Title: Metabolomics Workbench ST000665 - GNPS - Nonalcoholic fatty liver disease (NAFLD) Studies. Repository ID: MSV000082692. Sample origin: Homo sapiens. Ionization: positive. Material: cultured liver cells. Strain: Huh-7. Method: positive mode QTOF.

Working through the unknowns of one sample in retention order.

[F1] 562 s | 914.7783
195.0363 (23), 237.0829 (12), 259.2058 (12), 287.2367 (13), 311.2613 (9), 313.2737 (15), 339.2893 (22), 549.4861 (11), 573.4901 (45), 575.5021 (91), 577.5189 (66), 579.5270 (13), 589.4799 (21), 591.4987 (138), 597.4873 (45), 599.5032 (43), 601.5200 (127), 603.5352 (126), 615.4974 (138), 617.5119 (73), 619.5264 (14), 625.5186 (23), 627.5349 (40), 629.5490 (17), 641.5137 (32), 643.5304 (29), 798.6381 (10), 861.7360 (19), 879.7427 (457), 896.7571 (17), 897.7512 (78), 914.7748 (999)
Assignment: Precursor loses NH3 to 897.7512, H2O + NH3 to 879.7427. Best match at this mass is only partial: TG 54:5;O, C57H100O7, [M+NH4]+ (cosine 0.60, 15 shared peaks).

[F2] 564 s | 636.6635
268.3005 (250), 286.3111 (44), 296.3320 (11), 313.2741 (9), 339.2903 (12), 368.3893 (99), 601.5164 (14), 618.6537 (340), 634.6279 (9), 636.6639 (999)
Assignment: Tentatively N-[(2S,3R)-3-hydroxyoctadecan-2-yl]tetracosanamide, CCCCCCCCCCCCCCCCCCCCCCCC(=O)NC(C)C(O)CCCCCCCCCCCCCCC or a related isomer (C42H85NO2, [M+H]+).
Possible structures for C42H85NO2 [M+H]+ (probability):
- N-[(2S,3R)-3-hydroxyoctadecan-2-yl]tetracosanamide, CCCCCCCCCCCCCCCCCCCCCCCC(=O)NC(C)C(O)CCCCCCCCCCCCCCC (0.53)
- N-(1-hydroxyoctadecan-2-yl)tetracosanamide, CCCCCCCCCCCCCCCCCCCCCCCC(=O)NC(CO)CCCCCCCCCCCCCCCC (0.05)
- not listed (0.42)
Assigned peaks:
- m/z 268.3005 C18H38N+
- m/z 286.3111 C18H40NO+
- m/z 368.3893 C24H50NO+
- m/z 618.6537 C42H84NO+ (H2O lost)
- m/z 636.6639 C42H86NO2+ (precursor)

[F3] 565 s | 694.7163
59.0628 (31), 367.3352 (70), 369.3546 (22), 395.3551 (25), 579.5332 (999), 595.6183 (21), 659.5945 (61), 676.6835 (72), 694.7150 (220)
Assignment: Likely inorganic or metal-containing ion.

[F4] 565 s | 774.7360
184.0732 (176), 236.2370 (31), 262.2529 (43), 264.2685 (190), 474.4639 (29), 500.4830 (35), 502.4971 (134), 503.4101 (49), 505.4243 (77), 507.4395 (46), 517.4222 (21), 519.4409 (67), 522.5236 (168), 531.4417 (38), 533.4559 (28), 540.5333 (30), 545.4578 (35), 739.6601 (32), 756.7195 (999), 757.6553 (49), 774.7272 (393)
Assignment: Likely formula C50H95NO4 ([M+H]+, ion C50H96NO4+).
Assigned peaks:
- m/z 184.0732 C9H12O4+•
- m/z 262.2529 C18H32N+
- m/z 264.2685 C18H34N+
- m/z 502.4971 C34H64NO+
- m/z 505.4243 C32H57O4+
- m/z 507.4395 C32H59O4+
- m/z 519.4409 C33H59O4+
- m/z 522.5236 C34H68NO2+
- m/z 756.7195 C50H94NO3+ (H2O lost)
- m/z 774.7272 C50H96NO4+ (precursor)

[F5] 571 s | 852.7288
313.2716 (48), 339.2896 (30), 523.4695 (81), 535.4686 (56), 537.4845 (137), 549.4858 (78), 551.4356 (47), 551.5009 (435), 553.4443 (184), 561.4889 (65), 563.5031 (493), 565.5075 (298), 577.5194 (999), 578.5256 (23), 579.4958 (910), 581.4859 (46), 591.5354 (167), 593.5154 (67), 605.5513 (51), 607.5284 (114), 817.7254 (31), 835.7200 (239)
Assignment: Best ion formula, uncertain: C51H98NO8+. A better scan would help confirm this.
Assigned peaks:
- m/z 549.4858 C35H65O4+
- m/z 551.5009 C35H67O4+
- m/z 553.4443 C33H61O6+
- m/z 561.4889 C36H65O4+
- m/z 563.5031 C36H67O4+
- m/z 577.5194 C37H69O4+
- m/z 579.4958 C36H67O5+
- m/z 591.5354 C38H71O4+
- m/z 593.5154 C37H69O5+
- m/z 605.5513 C39H73O4+
- m/z 607.5284 C38H71O5+

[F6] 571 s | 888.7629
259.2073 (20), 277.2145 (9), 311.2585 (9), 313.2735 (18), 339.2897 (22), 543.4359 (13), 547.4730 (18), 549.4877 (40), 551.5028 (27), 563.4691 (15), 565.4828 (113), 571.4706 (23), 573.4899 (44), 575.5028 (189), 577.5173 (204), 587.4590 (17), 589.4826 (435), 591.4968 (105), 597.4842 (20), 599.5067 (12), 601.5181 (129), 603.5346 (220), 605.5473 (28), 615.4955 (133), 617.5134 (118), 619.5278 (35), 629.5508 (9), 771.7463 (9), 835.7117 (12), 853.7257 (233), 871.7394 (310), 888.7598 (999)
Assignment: Precursor loses NH3 to 871.7394, H2O + NH3 to 853.7257.

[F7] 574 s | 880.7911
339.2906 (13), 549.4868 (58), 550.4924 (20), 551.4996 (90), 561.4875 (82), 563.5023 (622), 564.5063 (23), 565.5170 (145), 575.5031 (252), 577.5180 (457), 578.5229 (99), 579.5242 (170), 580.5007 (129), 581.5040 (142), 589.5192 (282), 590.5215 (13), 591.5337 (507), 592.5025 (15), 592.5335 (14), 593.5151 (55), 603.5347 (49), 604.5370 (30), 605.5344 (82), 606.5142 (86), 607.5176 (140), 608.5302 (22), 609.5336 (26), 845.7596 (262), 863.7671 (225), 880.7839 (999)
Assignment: Precursor loses NH3 to 863.7671, H2O + NH3 to 845.7596.

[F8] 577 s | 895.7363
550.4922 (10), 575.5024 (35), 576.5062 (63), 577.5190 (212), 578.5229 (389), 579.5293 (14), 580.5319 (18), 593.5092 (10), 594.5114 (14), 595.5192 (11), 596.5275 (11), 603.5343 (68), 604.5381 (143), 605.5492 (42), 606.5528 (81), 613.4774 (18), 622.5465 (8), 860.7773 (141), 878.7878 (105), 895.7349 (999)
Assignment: Best ion formula, uncertain: C55H100NaO7+.

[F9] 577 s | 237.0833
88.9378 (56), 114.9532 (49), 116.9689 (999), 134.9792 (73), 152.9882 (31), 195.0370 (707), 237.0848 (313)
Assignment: Probably not a sample metabolite as such: calcium adduct ion, CaC8H21O3S+.

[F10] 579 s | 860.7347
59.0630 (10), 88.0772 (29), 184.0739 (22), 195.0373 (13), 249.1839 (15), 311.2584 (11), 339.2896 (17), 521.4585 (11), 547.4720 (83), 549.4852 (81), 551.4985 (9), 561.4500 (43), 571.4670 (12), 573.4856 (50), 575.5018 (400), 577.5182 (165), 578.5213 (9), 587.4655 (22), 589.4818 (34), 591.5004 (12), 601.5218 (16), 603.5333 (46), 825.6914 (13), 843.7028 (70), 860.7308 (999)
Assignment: Best ion formula, uncertain: C53H98NO7+.
Assigned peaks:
- m/z 339.2896 C21H39O3+
- m/z 547.4720 C35H63O4+
- m/z 561.4500 C35H61O5+
- m/z 573.4856 C37H65O4+
- m/z 575.5018 C37H67O4+
- m/z 577.5182 C37H69O4+
- m/z 587.4655 C37H63O5+
- m/z 589.4818 C37H65O5+
- m/z 601.5218 C39H69O4+
- m/z 603.5333 C39H71O4+
- m/z 860.7308 C53H98NO7+ (precursor)

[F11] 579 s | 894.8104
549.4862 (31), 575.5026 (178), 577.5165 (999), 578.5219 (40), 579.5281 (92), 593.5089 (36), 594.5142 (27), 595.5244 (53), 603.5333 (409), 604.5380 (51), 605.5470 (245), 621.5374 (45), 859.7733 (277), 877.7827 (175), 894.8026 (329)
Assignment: Precursor loses NH3 to 877.7827, H2O + NH3 to 859.7733. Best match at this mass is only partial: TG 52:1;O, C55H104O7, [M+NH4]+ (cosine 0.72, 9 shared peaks).

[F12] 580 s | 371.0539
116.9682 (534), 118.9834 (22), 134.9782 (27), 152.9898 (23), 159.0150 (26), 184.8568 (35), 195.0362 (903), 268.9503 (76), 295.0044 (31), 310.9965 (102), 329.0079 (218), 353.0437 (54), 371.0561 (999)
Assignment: Likely metal adduct ion.

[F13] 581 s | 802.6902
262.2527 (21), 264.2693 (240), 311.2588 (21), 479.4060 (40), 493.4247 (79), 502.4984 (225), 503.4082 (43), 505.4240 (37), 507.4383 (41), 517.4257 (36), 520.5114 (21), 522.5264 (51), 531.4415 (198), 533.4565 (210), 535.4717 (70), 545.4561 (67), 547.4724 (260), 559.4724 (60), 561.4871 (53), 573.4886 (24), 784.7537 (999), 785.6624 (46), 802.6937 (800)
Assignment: Ion formula C50H92NO6+; adduct and structure open. Likely class: Glycerolipids.
Assigned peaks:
- m/z 264.2693 C18H34N+
- m/z 493.4247 C31H57O4+
- m/z 502.4984 C34H64NO+
- m/z 503.4082 C32H55O4+
- m/z 522.5264 C34H68NO2+
- m/z 531.4415 C34H59O4+
- m/z 533.4565 C34H61O4+
- m/z 535.4717 C34H63O4+
- m/z 545.4561 C35H61O4+
- m/z 547.4724 C35H63O4+
- m/z 559.4724 C36H63O4+
- m/z 561.4871 C36H65O4+
- m/z 785.6624 C50H89O6+ (NH3 lost)
- m/z 802.6937 C50H92NO6+ (precursor)

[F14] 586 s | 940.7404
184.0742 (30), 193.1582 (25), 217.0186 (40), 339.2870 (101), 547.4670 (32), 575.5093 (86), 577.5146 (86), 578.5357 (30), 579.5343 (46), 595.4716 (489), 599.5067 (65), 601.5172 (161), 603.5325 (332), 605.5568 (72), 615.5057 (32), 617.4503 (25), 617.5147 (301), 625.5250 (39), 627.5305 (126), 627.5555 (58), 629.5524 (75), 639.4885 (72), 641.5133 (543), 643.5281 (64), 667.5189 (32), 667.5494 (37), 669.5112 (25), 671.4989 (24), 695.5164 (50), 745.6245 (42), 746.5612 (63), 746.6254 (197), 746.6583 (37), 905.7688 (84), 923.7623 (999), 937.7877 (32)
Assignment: Ion formula C61H98NO6+; adduct and structure open. Likely class: Glycerolipids.
Assigned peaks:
- m/z 579.5343 C37H71O4+
- m/z 595.4716 C39H63O4+
- m/z 599.5067 C39H67O4+
- m/z 601.5172 C39H69O4+
- m/z 603.5325 C39H71O4+
- m/z 617.5147 C39H69O5+
- m/z 629.5524 C41H73O4+
- m/z 641.5133 C41H69O5+
- m/z 643.5281 C41H71O5+
- m/z 746.6254 C53H80NO+

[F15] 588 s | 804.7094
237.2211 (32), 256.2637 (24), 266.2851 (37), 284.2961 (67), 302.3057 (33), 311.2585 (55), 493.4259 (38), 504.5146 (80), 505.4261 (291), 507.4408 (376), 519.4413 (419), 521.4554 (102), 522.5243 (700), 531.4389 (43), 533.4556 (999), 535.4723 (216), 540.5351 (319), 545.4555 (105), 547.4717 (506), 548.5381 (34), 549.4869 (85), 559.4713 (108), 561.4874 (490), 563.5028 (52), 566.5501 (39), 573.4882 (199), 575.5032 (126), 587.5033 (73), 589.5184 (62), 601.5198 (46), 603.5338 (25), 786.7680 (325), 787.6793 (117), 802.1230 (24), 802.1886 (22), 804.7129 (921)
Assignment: Best ion formula, uncertain: C50H94NO6+. Likely class: Glycerolipids.
Assigned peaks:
- m/z 284.2961 C18H38NO+
- m/z 311.2585 C19H35O3+
- m/z 504.5146 C34H66NO+
- m/z 505.4261 C32H57O4+
- m/z 507.4408 C32H59O4+
- m/z 519.4413 C33H59O4+
- m/z 521.4554 C33H61O4+
- m/z 522.5243 C34H68NO2+
- m/z 531.4389 C34H59O4+
- m/z 533.4556 C34H61O4+
- m/z 535.4723 C34H63O4+
- m/z 540.5351 C34H70NO3+
- m/z 545.4555 C35H61O4+
- m/z 547.4717 C35H63O4+
- m/z 549.4869 C35H65O4+
- m/z 559.4713 C36H63O4+
- m/z 561.4874 C36H65O4+
- m/z 563.5028 C36H67O4+
- m/z 573.4882 C37H65O4+
- m/z 575.5032 C37H67O4+
- m/z 587.5033 C38H67O4+
- m/z 589.5184 C38H69O4+
- m/z 601.5198 C39H69O4+
- m/z 787.6793 C50H91O6+ (NH3 lost)
- m/z 804.7129 C50H94NO6+ (precursor)

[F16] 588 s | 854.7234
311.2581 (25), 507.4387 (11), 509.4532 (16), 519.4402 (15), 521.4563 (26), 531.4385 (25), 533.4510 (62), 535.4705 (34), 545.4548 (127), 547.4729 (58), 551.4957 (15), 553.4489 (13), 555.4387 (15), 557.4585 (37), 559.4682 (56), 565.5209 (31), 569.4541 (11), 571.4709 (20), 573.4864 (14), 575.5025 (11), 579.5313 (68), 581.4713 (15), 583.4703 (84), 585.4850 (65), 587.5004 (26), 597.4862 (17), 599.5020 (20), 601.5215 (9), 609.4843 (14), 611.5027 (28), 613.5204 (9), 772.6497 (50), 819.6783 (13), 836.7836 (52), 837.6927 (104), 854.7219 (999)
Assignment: Best ion formula, uncertain: C54H96NO6+. Likely class: Glycerolipids.
Assigned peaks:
- m/z 311.2581 C19H35O3+
- m/z 507.4387 C32H59O4+
- m/z 519.4402 C33H59O4+
- m/z 521.4563 C33H61O4+
- m/z 531.4385 C34H59O4+
- m/z 535.4705 C34H63O4+
- m/z 545.4548 C35H61O4+
- m/z 547.4729 C35H63O4+
- m/z 553.4489 C33H61O6+
- m/z 555.4387 C36H59O4+
- m/z 557.4585 C36H61O4+
- m/z 565.5209 C36H69O4+
- m/z 569.4541 C37H61O4+
- m/z 571.4709 C37H63O4+
- m/z 573.4864 C37H65O4+
- m/z 575.5025 C37H67O4+
- m/z 583.4703 C38H63O4+
- m/z 597.4862 C39H65O4+
- m/z 599.5020 C39H67O4+
- m/z 601.5215 C39H69O4+
- m/z 611.5027 C40H67O4+
- m/z 613.5204 C40H69O4+
- m/z 772.6497 C48H86NO6+ (C6H10 lost)
- m/z 854.7219 C54H96NO6+ (precursor)
